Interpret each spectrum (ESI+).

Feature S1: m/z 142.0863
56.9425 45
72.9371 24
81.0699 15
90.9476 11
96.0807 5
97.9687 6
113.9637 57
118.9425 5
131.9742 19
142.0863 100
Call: Tentative composition C7H12NO2+. Some main peaks are unassigned, so the spectrum may be mixed. Elutes at 1.5 min.

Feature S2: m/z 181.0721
105.1026 5
137.0825 11 C6H9N4+ (loss of CO2)
138.0658 12 C6H8N3O+ (loss of HNCO)
181.0720 100 C7H9N4O2+ precursor
Call: Likely Theobromine, Cn1cnc2c1c(=O)[nH]c(=O)n2C (C7H8N4O2, [M+H]+). Estimated probability 0.87. Elutes at 2.3 min.
Chance of each structure for C7H8N4O2 [M+H]+: Theobromine, Cn1cnc2c1c(=O)[nH]c(=O)n2C, p=87%; 3,9-dimethylpurine-2,6-dione, Cn1cnc2c(=O)[nH]c(=O)n(C)c21, p=4%; something else, p=9%

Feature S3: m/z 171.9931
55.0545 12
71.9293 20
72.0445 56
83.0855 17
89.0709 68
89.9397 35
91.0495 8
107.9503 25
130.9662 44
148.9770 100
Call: Reads as inorganic or metal-containing ion. Estimated probability 0.80. Elutes at 2.4 min.

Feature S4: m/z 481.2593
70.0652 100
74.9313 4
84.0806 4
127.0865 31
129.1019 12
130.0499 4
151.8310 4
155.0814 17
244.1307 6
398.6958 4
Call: Small ions: 155.0814 C7H11N2O2+, 129.1019 C6H13N2O+, 127.0865 C6H11N2O+, 70.0652 C4H8N+. Often a marker: 70.0652 (proline immonium); isomers are possible. Tentative formulas, best first: C27H39ClN2NaO2+, score 0.09. Elutes at 3.1 min.

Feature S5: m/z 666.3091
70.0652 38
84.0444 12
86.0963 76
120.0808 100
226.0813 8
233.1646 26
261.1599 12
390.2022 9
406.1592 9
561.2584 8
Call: Small ions: 120.0808 C8H10N+, 86.0963 C5H12N+, 84.0444 C4H6NO+, 70.0652 C4H8N+. Often a marker: 120.0808 (phenylalanine immonium), 86.0963 (leucine or isoleucine immonium), 70.0652 (proline immonium); isomers are possible. Elutes at 3.3 min.

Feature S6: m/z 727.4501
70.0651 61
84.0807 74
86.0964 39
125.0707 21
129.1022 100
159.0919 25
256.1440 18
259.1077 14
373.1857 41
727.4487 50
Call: Small ions: 159.0919 C10H11N2+, 129.1022 C6H13N2O+, 125.0707 C6H9N2O+, 86.0964 C5H12N+, 84.0807 C5H10N+, 70.0651 C4H8N+. Often a marker: 159.0919 (tryptophan immonium), 86.0964 (leucine or isoleucine immonium), 84.0807 (lysine or pipecolate immonium); isomers are possible. Elutes at 4.1 min.

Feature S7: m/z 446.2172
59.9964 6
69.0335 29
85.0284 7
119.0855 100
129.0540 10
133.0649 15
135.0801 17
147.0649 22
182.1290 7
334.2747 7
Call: Tentative formulas, best first: C24H32NO7+, score 0.77. If right, neutral C24H28O7, [M+NH4]+. If C24H32NO7+: main product ions: 147.0649 C6H11O4+, 135.0801 C9H11O+, 133.0649 C9H9O+, 129.0540 C6H9O3+, 119.0855 C9H11+, 85.0284 C4H5O2+, 69.0335 C4H5O+. Elutes at 6.1 min.

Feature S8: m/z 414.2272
107.0853 13 C8H11+
119.0855 100 C9H11+
135.0806 14 C9H11O+
196.2434 6
362.8348 7
Call: Tentative composition C24H32NO5+. Estimated probability 0.82. Elutes at 7.5 min.

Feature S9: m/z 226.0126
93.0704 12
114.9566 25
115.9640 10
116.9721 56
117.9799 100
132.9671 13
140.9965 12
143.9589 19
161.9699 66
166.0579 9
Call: Reads as inorganic or metal-containing ion. Estimated probability 0.80. Elutes at 7.7 min.

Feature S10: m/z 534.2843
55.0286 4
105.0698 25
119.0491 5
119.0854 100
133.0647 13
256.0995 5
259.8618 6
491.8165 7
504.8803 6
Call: Small ions: 119.0854 C9H11+, 105.0698 C8H9+. Tentative formulas, best first: C24H44N3O8S+, score 0.09. Elutes at 8.4 min.

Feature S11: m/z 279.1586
55.0330 5
57.0701 8 C4H9+
88.9996 5
149.0231 100 C8H5O3+
219.0553 12
Call: Tentative composition C16H23O4+. Estimated probability 0.55. Elutes at 8.5 min.
Chance of each structure for C16H22O4 [M+H]+: Dibutyl phthalate, CCCCOC(=O)c1ccccc1C(=O)OCCCC, p=30%; something else, p=70%

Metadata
Organism or sample type: Homo sapiens
Acquired on: Q Exactive
Clinical group: cystic fibrosis
Study: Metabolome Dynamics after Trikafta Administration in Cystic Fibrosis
